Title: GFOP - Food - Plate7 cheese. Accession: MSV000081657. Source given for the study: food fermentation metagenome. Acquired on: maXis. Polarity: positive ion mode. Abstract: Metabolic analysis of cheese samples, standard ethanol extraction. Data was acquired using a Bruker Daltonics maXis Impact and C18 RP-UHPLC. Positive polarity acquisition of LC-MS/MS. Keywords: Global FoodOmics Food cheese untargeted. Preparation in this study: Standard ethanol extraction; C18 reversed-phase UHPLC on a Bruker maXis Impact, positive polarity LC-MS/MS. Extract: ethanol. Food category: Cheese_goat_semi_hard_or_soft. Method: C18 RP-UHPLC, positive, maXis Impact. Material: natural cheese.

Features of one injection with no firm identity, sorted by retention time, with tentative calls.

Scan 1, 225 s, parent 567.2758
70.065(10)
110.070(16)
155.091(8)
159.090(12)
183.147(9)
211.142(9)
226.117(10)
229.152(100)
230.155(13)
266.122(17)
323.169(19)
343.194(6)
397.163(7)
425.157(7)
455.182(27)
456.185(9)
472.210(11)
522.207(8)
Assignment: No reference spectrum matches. Formula: undetermined. Low-mass fragments fit 70.065 C4H8N+.

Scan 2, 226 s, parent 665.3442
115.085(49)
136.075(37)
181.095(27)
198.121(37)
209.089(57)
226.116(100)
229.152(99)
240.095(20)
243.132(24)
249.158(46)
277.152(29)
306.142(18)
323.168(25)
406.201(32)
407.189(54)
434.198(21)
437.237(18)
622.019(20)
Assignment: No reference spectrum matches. Formula: undetermined. Low-mass fragments fit 136.075 C8H10NO+. Often a marker: 136.075 (tyrosine immonium); isomers are possible.

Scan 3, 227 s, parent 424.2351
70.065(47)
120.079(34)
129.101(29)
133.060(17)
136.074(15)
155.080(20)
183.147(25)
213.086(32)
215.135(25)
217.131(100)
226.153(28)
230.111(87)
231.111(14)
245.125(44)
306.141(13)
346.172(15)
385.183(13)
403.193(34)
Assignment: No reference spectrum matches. Formula: undetermined. Low-mass fragments fit 70.065 C4H8N+. Often a marker: 70.065 (proline immonium); isomers are possible.

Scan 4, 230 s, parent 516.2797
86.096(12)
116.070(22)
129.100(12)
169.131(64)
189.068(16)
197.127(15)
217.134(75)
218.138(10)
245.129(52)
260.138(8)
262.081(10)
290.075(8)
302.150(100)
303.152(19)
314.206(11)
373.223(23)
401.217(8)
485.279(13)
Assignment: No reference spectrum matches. Formula: undetermined. Low-mass fragments fit 86.096 C5H12N+.

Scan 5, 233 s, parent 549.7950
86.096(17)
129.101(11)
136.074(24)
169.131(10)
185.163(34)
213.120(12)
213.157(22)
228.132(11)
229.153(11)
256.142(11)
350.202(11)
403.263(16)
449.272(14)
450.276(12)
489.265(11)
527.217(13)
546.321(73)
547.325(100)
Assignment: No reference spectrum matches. Formula: undetermined. Low-mass fragments fit 86.096 C5H12N+. Often a marker: 86.096 (leucine or isoleucine immonium); isomers are possible.

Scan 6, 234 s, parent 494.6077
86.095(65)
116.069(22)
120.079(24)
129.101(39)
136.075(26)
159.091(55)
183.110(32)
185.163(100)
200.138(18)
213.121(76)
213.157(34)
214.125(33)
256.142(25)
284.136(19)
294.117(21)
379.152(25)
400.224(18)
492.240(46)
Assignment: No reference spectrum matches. Formula: undetermined. Low-mass fragments fit 136.075 C8H10NO+. Often a marker: 136.075 (tyrosine immonium); isomers are possible.

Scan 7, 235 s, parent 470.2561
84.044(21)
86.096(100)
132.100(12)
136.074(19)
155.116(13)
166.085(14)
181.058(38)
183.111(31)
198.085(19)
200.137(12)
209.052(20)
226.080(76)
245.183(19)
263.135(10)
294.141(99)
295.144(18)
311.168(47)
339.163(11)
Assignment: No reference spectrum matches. Formula: undetermined. Low-mass fragments fit 86.096 C5H12N+, 84.044 C4H6NO+. Often a marker: 86.096 (leucine or isoleucine immonium), 84.044 (glutamate or glutamine fragment); isomers are possible.

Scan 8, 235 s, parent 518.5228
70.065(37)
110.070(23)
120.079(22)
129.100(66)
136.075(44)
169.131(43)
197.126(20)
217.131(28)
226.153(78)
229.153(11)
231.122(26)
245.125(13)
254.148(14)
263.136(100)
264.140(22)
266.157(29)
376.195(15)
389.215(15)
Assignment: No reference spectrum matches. Formula: undetermined. Low-mass fragments fit 70.065 C4H8N+. Often a marker: 70.065 (proline immonium); isomers are possible.

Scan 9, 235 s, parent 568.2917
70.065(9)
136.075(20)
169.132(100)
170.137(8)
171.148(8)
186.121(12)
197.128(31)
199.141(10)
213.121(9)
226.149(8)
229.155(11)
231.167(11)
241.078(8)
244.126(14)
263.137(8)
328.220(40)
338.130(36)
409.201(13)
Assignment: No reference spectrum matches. Formula: undetermined. Low-mass fragments fit 171.148 C9H19N2O+, 136.075 C8H10NO+, 70.065 C4H8N+. Often a marker: 136.075 (tyrosine immonium); isomers are possible.

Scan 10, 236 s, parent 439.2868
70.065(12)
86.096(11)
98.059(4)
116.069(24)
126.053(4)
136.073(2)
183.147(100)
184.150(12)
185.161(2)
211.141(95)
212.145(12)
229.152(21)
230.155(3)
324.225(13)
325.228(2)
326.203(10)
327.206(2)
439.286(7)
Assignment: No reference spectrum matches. Formula: undetermined. Low-mass fragments fit 86.096 C5H12N+, 70.065 C4H8N+.

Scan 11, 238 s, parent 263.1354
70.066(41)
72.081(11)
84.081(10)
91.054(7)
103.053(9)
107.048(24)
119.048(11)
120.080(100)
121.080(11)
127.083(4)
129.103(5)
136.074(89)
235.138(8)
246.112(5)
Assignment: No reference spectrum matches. Formula: undetermined. Low-mass fragments fit 91.054 C7H7+, 84.081 C5H10N+, 72.081 C4H10N+.

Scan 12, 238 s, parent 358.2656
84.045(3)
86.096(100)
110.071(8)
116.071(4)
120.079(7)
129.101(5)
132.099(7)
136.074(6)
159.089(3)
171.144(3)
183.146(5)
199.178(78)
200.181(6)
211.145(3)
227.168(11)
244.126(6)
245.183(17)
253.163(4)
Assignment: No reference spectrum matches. Formula: undetermined. Low-mass fragments fit 110.071 C5H8N3+, 86.096 C5H12N+. Often a marker: 86.096 (leucine or isoleucine immonium); isomers are possible.

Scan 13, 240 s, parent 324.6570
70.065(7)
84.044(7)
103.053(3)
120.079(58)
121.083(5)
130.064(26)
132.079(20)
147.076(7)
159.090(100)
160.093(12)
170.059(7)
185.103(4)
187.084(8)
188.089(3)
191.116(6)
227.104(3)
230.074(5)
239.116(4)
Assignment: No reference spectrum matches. Formula: undetermined. Low-mass fragments fit 84.044 C4H6NO+, 70.065 C4H8N+.

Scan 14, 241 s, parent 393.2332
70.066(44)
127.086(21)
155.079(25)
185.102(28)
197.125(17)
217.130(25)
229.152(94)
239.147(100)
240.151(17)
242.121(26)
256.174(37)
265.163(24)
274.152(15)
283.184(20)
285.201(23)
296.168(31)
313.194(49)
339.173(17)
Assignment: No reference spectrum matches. Formula: undetermined.

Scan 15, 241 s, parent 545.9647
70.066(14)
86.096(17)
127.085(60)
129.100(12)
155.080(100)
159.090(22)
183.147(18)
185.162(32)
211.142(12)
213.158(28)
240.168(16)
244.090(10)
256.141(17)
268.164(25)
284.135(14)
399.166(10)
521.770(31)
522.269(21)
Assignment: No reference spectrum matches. Formula: undetermined. Low-mass fragments fit 86.096 C5H12N+. Often a marker: 86.096 (leucine or isoleucine immonium); isomers are possible.

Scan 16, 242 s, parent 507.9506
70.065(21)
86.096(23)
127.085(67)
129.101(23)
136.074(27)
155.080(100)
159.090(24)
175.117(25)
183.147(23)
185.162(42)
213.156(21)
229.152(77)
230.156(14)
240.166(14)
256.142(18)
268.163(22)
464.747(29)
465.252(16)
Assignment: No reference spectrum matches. Formula: undetermined. Low-mass fragments fit 86.096 C5H12N+, 70.065 C4H8N+. Often a marker: 86.096 (leucine or isoleucine immonium), 70.065 (proline immonium); isomers are possible.

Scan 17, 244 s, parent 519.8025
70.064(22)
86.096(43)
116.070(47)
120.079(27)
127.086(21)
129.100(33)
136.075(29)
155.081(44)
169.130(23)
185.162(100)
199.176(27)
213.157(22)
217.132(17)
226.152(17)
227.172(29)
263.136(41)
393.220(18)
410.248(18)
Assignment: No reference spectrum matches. Formula: undetermined. Low-mass fragments fit 136.075 C8H10NO+, 86.096 C5H12N+, 70.064 C4H8N+. Often a marker: 136.075 (tyrosine immonium), 86.096 (leucine or isoleucine immonium), 70.064 (proline immonium); isomers are possible.

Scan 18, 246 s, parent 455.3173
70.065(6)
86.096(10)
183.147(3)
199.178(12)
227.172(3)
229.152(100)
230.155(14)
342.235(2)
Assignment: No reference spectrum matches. Formula: undetermined. Low-mass fragments fit 86.096 C5H12N+, 70.065 C4H8N+.

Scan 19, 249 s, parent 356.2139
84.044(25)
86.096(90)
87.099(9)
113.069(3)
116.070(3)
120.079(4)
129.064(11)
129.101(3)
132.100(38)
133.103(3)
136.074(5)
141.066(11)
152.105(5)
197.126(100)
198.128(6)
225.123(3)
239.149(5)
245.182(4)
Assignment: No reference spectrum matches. Tentative formulas, best first: C12H30N5O7+ (65% of fragment height). Low-mass fragments fit 141.066 C6H9N2O2+, 86.096 C5H12N+, 84.044 C4H6NO+. Often a marker: 86.096 (leucine or isoleucine immonium), 84.044 (glutamate or glutamine fragment); isomers are possible.

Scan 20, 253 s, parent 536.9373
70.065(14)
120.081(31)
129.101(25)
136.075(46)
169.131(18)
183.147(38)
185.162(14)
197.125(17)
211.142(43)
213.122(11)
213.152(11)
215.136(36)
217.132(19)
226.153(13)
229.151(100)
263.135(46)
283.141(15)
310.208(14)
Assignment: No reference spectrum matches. Formula: undetermined. Low-mass fragments fit 120.081 C8H10N+, 70.065 C4H8N+. Often a marker: 120.081 (phenylalanine immonium); isomers are possible.

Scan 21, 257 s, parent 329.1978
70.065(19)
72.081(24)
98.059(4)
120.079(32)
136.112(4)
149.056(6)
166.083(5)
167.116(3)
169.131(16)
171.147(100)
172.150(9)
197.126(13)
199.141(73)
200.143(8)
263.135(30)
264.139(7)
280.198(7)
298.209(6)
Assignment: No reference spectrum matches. Formula: undetermined. Low-mass fragments fit 72.081 C4H10N+, 70.065 C4H8N+. Often a marker: 70.065 (proline immonium); isomers are possible.

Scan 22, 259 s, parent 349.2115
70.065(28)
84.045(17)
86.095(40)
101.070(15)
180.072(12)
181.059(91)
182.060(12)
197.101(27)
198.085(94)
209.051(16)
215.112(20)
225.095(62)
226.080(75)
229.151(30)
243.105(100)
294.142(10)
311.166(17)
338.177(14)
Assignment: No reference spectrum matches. Formula: undetermined. Low-mass fragments fit 101.070 C4H9N2O+, 84.045 C4H6NO+, 70.065 C4H8N+. Often a marker: 84.045 (glutamate or glutamine fragment), 70.065 (proline immonium); isomers are possible.

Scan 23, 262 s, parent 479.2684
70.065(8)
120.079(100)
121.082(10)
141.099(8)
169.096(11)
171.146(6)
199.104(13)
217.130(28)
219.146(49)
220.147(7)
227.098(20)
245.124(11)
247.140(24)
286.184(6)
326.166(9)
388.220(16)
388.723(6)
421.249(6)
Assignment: Ion formula probably C24H39N4O4S+.
Fragment ions: 70.065: C4H8N+; 245.124: C9H17N4O4+; 247.140: C9H19N4O4+; 286.184: C15H28NO2S+
Chance of each structure for C24H38N4O4S [M+H]+: CC(=O)NCCSC(=O)C(CC(C)C)NC(=O)C(Cc1ccccc1)NC(=O)C(N)C(C)C 0.14; other 0.86

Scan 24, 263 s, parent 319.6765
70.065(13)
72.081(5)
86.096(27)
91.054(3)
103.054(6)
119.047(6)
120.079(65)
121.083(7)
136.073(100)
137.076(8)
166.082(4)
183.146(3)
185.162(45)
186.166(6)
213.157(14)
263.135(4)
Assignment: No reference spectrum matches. Formula: undetermined. Low-mass fragments fit 103.054 C8H7+, 86.096 C5H12N+, 70.065 C4H8N+. Often a marker: 86.096 (leucine or isoleucine immonium); isomers are possible.

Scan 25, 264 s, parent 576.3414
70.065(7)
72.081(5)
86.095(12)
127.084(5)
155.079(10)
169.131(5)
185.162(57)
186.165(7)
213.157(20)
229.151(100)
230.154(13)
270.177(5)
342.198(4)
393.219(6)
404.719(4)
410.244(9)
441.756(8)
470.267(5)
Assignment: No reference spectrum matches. Formula: undetermined. Low-mass fragments fit 72.081 C4H10N+, 70.065 C4H8N+.
